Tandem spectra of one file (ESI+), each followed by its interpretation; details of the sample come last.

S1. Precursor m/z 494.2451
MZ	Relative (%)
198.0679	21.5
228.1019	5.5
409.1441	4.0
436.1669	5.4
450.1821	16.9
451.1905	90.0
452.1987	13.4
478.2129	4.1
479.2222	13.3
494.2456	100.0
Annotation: Precursor loses C3H6 to 452.1987. Retention 405 s.

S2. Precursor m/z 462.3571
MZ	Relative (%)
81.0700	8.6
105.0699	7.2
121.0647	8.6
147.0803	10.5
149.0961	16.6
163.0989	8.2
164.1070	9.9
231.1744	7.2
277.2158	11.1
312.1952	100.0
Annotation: Best ion formula, uncertain: C28H48NO4+. The call may need more than this one scan. Much of the strong signal is not assigned to this ion. Retention 406 s.

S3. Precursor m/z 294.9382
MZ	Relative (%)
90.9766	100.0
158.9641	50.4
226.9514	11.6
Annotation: Likely inorganic or metal-containing ion. Confidence 0.80. Retention 408 s.

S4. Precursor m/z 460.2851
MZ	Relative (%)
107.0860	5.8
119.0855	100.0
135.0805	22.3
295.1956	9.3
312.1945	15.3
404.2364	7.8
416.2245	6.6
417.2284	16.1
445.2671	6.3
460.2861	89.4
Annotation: Best ion formula, uncertain: C30H38NO3+. A better scan would help confirm this. Confidence 0.67. Retention 417 s.
Assigned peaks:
- 107.0860 C8H11+
- 119.0855 C9H11+
- 135.0805 C9H11O+
- 312.1945 C20H26NO2+ loss of C10H12O
- 417.2284 C27H31NO3+•
- 460.2861 C30H38NO3+ (precursor)

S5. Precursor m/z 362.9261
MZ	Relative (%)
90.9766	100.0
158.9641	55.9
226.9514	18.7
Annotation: Likely inorganic or metal-containing ion. Confidence 0.80. Retention 421 s.

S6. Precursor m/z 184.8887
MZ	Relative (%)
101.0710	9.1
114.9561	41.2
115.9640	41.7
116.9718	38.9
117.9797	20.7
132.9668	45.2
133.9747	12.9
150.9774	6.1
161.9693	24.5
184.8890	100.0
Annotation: Likely inorganic or metal-containing ion. Confidence 0.80. Retention 425 s.

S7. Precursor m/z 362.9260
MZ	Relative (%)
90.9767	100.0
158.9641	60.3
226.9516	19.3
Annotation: Likely inorganic or metal-containing ion. Confidence 0.80. Retention 427 s.

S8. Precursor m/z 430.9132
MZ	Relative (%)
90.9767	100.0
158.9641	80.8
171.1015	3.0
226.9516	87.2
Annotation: Reads as salt cluster ion (C6H6O12Na7+). Confidence 0.84. Retention 427 s.

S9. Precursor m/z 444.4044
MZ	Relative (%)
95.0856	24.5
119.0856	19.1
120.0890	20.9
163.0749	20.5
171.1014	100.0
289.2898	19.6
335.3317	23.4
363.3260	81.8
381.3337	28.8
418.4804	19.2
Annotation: Best ion formula, uncertain: C26H54NO4+. Confidence 0.82. Retention 427 s.
Candidates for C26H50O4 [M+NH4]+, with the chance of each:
- 0.19 9-heptadecan-9-yloxy-9-oxononanoic acid, CCCCCCCCC(CCCCCCCC)OC(=O)CCCCCCCC(=O)O
- 0.06 Diethyl docosanedioate, CCOC(=O)CCCCCCCCCCCCCCCCCCCCC(=O)OCC
- 0.05 8-O-heptadecan-9-yl 1-O-methyl octanedioate, CCCCCCCCC(CCCCCCCC)OC(=O)CCCCCCC(=O)OC
- 0.05 CCCCCCCCCCCCCCCC(=O)OC(CCCCCCCC)C(=O)O (in silico)
- 0.65 other
Assigned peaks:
- 95.0856 C7H11+
- 119.0856 C9H11+
- 171.1014 C9H15O3+
- 335.3317 C23H43O+ loss of C3H11NO3
- 363.3260 C24H43O2+ loss of C2H11NO2

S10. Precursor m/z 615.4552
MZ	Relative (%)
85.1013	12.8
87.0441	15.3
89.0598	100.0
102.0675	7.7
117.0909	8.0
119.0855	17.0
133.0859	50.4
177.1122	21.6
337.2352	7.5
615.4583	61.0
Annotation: Best ion formula, uncertain: C36H64NaO6+. A better scan would help confirm this. Confidence 0.72. Retention 428 s.
Assigned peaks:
- 85.1013 C6H13+
- 87.0441 C4H7O2+
- 117.0909 C6H13O2+
- 119.0855 C9H11+
- 337.2352 C18H34NaO4+
- 615.4583 C36H64NaO6+ (precursor)

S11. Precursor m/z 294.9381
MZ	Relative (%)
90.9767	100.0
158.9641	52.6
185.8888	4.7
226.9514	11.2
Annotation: Likely inorganic or metal-containing ion. Confidence 0.80. Retention 428 s.

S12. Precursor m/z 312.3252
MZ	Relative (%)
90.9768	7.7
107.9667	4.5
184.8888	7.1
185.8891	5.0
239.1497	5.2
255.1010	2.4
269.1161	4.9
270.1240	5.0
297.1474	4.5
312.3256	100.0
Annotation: Best ion formula, uncertain: C20H42NO+. A better scan would help confirm this. Retention 429 s.

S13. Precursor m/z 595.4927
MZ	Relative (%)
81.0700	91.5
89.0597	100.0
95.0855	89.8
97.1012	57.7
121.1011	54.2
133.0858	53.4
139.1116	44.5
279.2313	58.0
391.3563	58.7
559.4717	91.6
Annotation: Likely formula C36H66O6 ([M+H]+, ion C36H67O6+). Confidence 0.79. Retention 430 s.
Assigned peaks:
- 81.0700 C6H9+
- 95.0855 C7H11+
- 97.1012 C7H13+
- 121.1011 C9H13+
- 139.1116 C9H15O+
- 279.2313 C18H31O2+
- 391.3563 C26H47O2+
- 559.4717 C36H63O4+ loss of 2 H2O

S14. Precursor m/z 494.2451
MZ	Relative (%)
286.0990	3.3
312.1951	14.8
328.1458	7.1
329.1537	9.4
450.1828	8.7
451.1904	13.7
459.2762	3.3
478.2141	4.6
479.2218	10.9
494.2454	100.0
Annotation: Formula candidates: C30H37ClNO3+, score 0.10. Retention 431 s.

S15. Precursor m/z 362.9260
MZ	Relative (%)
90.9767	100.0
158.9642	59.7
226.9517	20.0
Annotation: Likely inorganic or metal-containing ion. Confidence 0.80. Retention 433 s.

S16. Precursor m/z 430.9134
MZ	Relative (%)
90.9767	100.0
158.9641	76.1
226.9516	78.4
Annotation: Reads as salt cluster ion (C6H6O12Na7+). Confidence 0.84. Retention 433 s.

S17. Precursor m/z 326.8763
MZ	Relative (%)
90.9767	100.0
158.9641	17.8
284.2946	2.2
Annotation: Reads as salt cluster ion (C2H6O6Cl2Na4K+). Confidence 0.97. Retention 436 s.

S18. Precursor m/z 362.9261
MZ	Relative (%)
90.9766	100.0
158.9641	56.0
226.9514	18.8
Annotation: Likely inorganic or metal-containing ion. Confidence 0.80. Retention 438 s.

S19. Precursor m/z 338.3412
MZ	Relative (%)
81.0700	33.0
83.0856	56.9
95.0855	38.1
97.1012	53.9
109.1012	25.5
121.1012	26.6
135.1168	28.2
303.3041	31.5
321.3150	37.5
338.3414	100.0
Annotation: Likely formula C22H43NO ([M+H]+, ion C22H44NO+). Class: Fatty Acyls. Confidence 0.98. Retention 439 s.
Assigned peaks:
- 81.0700 C6H9+
- 83.0856 C6H11+
- 95.0855 C7H11+
- 97.1012 C7H13+
- 109.1012 C8H13+
- 121.1012 C9H13+
- 135.1168 C10H15+
- 303.3041 C22H39+ loss of H2O + NH3
- 321.3150 C22H41O+ loss of NH3
- 338.3414 C22H44NO+ (precursor)

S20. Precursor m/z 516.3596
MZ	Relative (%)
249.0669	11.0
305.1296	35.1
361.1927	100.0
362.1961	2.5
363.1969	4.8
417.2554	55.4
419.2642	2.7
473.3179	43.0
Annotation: Formula candidates: C31H51NO3P+, score 0.51. If right, neutral C31H50NO3P, [M+H]+. If C31H51NO3P+: fragments: 473.3179 C29H46O3P+, 417.2554 C25H38O3P+, 361.1927 C21H30O3P+, 305.1296 C17H22O3P+, 249.0669 C13H14O3P+. Retention 439 s.

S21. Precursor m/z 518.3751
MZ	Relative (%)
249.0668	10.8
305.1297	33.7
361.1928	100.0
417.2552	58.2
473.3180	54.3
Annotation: Precursor loses C2H7N to 473.3180. Formula candidates: C31H53NO3P+, score 0.23. Retention 440 s.

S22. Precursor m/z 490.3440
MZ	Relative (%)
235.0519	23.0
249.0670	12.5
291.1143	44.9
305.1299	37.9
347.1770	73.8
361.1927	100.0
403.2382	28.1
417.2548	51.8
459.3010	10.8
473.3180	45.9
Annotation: Best ion formula, uncertain: C29H49NO3P+. Class: Benzene and substituted derivatives. A better scan would help confirm this. Confidence 0.77. Retention 440 s.
Candidates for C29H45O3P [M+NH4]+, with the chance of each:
- 0.29 bis(2,4-ditert-butylphenyl) methyl phosphite, COP(Oc1ccc(C(C)(C)C)cc1C(C)(C)C)Oc1ccc(C(C)(C)C)cc1C(C)(C)C
- 0.08 CC(C)(C)c1ccc(OP(C)(=O)Oc2ccc(C(C)(C)C)cc2C(C)(C)C)c(C(C)(C)C)c1
- 0.63 other
Assigned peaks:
- 235.0519 C12H12O3P+
- 249.0670 C13H14O3P+
- 291.1143 C16H20O3P+ loss of C13H29N
- 305.1299 C17H22O3P+ loss of C12H27N
- 347.1770 C20H28O3P+ loss of C9H21N
- 361.1927 C21H30O3P+ loss of C8H19N
- 403.2382 C24H36O3P+ loss of C5H13N
- 417.2548 C25H38O3P+ loss of C4H11N
- 459.3010 C28H44O3P+ loss of CH5N
- 473.3180 C29H46O3P+ loss of NH3

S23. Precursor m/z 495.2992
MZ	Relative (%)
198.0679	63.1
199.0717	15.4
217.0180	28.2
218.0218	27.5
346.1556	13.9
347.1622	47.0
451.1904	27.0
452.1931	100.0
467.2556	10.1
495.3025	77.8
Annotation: Ion formula C29H45NaO3P+; adduct and structure open. Another ion of the same compound would help confirm this. Retention 441 s.

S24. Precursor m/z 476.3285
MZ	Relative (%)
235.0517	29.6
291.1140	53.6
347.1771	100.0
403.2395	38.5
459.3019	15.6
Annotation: [M+NH4]+ of C28H43O3P; best candidate, uncertain: bis(2,4-ditert-butylphenyl) hydrogen phosphite, CC(C)(C)c1ccc(OP(O)Oc2ccc(C(C)(C)C)cc2C(C)(C)C)c(C(C)(C)C)c1. Class: Benzene and substituted derivatives. Confidence 0.57. Retention 441 s.
Candidates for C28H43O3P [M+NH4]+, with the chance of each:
- 0.57 bis(2,4-ditert-butylphenyl) hydrogen phosphite, CC(C)(C)c1ccc(OP(O)Oc2ccc(C(C)(C)C)cc2C(C)(C)C)c(C(C)(C)C)c1
- 0.43 other
Assigned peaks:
- 235.0517 C12H12O3P+
- 291.1140 C16H20O3P+ loss of C12H27N
- 347.1771 C20H28O3P+ loss of C8H19N
- 403.2395 C24H36O3P+ loss of C4H11N
- 459.3019 C28H44O3P+ loss of NH3

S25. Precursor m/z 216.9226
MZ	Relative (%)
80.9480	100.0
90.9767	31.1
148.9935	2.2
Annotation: Reads as salt cluster ion (C2H2O4ClNa4+). Confidence 0.97. Retention 442 s.

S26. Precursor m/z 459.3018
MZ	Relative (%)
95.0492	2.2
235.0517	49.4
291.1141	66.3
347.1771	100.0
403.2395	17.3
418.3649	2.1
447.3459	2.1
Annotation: Likely formula C28H43O3P ([M+H]+, ion C28H44O3P+). Class: Benzene and substituted derivatives. Confidence 0.90. Retention 444 s.
Candidates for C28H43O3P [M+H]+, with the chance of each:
- 0.49 bis(2,4-ditert-butylphenyl) hydrogen phosphite, CC(C)(C)c1ccc(OP(O)Oc2ccc(C(C)(C)C)cc2C(C)(C)C)c(C(C)(C)C)c1
- 0.03 bis(3,5-ditert-butylphenyl) hydrogen phosphite, CC(C)(C)c1cc(OP(O)Oc2cc(C(C)(C)C)cc(C(C)(C)C)c2)cc(C(C)(C)C)c1
- 0.03 bis(3,4-ditert-butylphenyl) hydrogen phosphite, CC(C)(C)c1ccc(OP(O)Oc2ccc(C(C)(C)C)c(C(C)(C)C)c2)cc1C(C)(C)C
- 0.45 other
Assigned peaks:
- 235.0517 C12H12O3P+
- 291.1141 C16H20O3P+ loss of C12H24
- 347.1771 C20H28O3P+ loss of C8H16
- 403.2395 C24H36O3P+ loss of C4H8

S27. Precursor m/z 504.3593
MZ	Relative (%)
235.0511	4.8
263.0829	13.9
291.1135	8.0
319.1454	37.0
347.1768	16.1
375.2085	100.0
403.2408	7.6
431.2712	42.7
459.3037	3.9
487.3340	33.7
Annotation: Best ion formula, uncertain: C30H51NO3P+. Another ion of the same compound would help confirm this. Confidence 0.81. Retention 448 s.
Assigned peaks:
- 235.0511 C12H12O3P+
- 263.0829 C14H16O3P+
- 291.1135 C16H20O3P+
- 319.1454 C18H24O3P+ loss of C12H27N
- 347.1768 C20H28O3P+ loss of C10H23N
- 375.2085 C22H32O3P+ loss of C8H19N
- 403.2408 C24H36O3P+ loss of C6H15N
- 431.2712 C26H40O3P+ loss of C4H11N
- 487.3340 C30H48O3P+ loss of NH3

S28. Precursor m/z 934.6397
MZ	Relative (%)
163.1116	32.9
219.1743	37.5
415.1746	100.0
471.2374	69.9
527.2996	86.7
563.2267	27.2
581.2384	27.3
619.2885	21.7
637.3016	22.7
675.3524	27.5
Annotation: [M+NH4]+ of C56H84O10, probably CC(C)(C)c1cc(CCC(=O)OCC(CO)(COC(=O)CCc2cc(C(C)(C)C)c(O)c(C(C)(C)C)c2)COC(=O)CCc2cc(C(C)(C)C)c(O)c(C(C)(C)C)c2)cc(C(C)(C)C)c1O. Confidence 0.75. Retention 450 s.
Candidates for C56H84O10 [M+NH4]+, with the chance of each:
- 0.75 CC(C)(C)c1cc(CCC(=O)OCC(CO)(COC(=O)CCc2cc(C(C)(C)C)c(O)c(C(C)(C)C)c2)COC(=O)CCc2cc(C(C)(C)C)c(O)c(C(C)(C)C)c2)cc(C(C)(C)C)c1O
- 0.25 other
Assigned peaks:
- 163.1116 C11H15O+
- 219.1743 C15H23O+ from *Cc1cc(C(C)(C)C)c(O)c(C(C)(C)C)c1
- 415.1746 C23H27O7+
- 471.2374 C27H35O7+
- 527.2996 C31H43O7+
- 581.2384 C32H37O10+
- 637.3016 C36H45O10+

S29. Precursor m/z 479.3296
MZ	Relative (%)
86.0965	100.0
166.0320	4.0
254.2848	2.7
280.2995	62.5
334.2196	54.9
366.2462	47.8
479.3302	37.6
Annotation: Formula candidates: C27H47N2O3S+, score 0.83. If right, neutral C27H46N2O3S, [M+H]+. If C27H47N2O3S+: main product ions: 366.2462 C21H36NO2S+, 334.2196 C20H32NOS+, 280.2995 C19H38N+, 86.0965 C5H12N+. Retention 458 s.

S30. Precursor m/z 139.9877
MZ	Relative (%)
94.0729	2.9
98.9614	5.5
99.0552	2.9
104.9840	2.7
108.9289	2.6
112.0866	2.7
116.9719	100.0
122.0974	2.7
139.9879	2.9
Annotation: Likely inorganic or metal-containing ion. A better scan would help confirm this. Confidence 0.78. Retention 459 s.

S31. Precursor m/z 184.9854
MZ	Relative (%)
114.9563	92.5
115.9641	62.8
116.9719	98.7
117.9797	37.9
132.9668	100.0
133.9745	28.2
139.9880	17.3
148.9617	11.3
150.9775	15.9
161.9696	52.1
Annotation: Likely inorganic or metal-containing ion. Confidence 0.80. Retention 460 s.

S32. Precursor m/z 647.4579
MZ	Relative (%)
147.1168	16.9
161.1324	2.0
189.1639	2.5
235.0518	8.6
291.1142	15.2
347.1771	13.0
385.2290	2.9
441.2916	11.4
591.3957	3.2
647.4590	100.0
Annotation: [M+H]+ of C42H63O3P; best candidate, uncertain: Irgafos 168, CC(C)(C)c1ccc(OP(Oc2ccc(C(C)(C)C)cc2C(C)(C)C)Oc2ccc(C(C)(C)C)cc2C(C)(C)C)c(C(C)(C)C)c1. Class: Benzene and substituted derivatives. Confidence 0.62. Retention 460 s.
Candidates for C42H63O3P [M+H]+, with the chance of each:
- 0.62 Irgafos 168, CC(C)(C)c1ccc(OP(Oc2ccc(C(C)(C)C)cc2C(C)(C)C)Oc2ccc(C(C)(C)C)cc2C(C)(C)C)c(C(C)(C)C)c1
- 0.04 tris(3,5-ditert-butylphenyl) phosphite, CC(C)(C)c1cc(OP(Oc2cc(C(C)(C)C)cc(C(C)(C)C)c2)Oc2cc(C(C)(C)C)cc(C(C)(C)C)c2)cc(C(C)(C)C)c1
- 0.34 other
Assigned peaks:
- 147.1168 C11H15+
- 161.1324 C12H17+
- 189.1639 C14H21+
- 235.0518 C12H12O3P+
- 291.1142 C16H20O3P+
- 347.1771 C20H28O3P+
- 591.3957 C38H56O3P+ loss of C4H8
- 647.4590 C42H64O3P+ (precursor)

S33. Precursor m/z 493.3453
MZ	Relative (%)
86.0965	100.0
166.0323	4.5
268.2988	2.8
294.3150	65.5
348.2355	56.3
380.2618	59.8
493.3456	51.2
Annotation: Formula candidates: C28H49N2O3S+, score 0.51. If right, neutral C28H48N2O3S, [M+H]+. If C28H49N2O3S+: main product ions: 380.2618 C22H38NO2S+, 348.2355 C21H34NOS+, 294.3150 C20H40N+, 166.0323 C8H8NOS+, 86.0965 C5H12N+. Retention 465 s.

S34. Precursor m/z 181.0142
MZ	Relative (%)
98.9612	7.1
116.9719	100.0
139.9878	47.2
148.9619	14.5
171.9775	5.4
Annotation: Likely inorganic or metal-containing ion. Confidence 0.80. Retention 465 s.

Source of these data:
Organism or sample type: Homo sapiens
MS platform: Q Exactive
Preparation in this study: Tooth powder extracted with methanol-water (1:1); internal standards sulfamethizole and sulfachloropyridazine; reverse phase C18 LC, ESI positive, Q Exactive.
Extract: methanol-water (1:1)
Material: tooth powder
Clinical group: no disease reported
Method: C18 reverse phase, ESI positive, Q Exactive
Data set: phase2 1000 teeth
Tags: Teeth, Stains
Repository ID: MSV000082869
